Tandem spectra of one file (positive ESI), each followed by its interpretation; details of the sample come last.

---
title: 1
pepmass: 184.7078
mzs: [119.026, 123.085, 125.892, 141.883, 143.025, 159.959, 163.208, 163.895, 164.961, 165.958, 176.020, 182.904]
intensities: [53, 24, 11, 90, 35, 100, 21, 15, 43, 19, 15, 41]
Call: Reads as inorganic or metal-containing ion. Estimated probability 0.65. RT 3.1 min.

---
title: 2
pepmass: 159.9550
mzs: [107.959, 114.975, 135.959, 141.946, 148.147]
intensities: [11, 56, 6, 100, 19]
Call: Reads as inorganic or metal-containing ion. Estimated probability 0.65. RT 2.5 min.

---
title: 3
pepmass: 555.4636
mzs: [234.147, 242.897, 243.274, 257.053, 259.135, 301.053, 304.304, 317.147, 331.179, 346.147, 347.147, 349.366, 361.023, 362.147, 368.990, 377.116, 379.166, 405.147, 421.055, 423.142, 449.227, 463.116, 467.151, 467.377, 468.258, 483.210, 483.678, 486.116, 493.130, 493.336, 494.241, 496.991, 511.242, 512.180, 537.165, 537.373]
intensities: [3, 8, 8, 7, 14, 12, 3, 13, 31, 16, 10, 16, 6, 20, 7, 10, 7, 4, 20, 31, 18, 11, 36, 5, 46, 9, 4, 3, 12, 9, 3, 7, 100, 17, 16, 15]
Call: Best ion formula, uncertain: C33H63O6+. Much of the strong signal is not assigned to this ion. RT 4.3 min.

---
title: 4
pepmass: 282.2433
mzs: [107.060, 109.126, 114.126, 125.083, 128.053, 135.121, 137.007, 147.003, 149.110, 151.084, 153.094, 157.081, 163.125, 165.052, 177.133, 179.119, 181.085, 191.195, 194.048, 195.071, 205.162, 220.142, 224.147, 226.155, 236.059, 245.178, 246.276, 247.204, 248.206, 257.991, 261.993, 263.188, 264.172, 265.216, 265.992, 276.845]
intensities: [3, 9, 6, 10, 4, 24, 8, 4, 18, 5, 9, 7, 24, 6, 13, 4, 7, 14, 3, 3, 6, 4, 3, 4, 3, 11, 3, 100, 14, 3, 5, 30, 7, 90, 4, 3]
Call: Best ion formula, uncertain: C17H32NO2+. Estimated probability 0.68. RT 1.9 min.
Annotated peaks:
- 247.204 C17H27O+ loss of H2O + NH3
- 265.216 C17H29O2+ loss of NH3

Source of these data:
Source: Fungi
Mass spectrometer: amaZon X
Study design: Crude extracts of many fungal strains isolated from plant root endosphere were profiled by UPLC-ESI-MS/MS for chemotaxonomy. Each run is a different strain in pure culture.
Preparation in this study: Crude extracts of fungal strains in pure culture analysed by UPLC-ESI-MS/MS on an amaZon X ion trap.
Sample metadata: material: crude extract of pure fungal culture; setting: root endosphere isolate; method: UPLC-ESI-MS/MS, amaZon X
Title: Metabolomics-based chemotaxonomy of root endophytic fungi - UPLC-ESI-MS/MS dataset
Tags: Endophytes, Fungi
Repository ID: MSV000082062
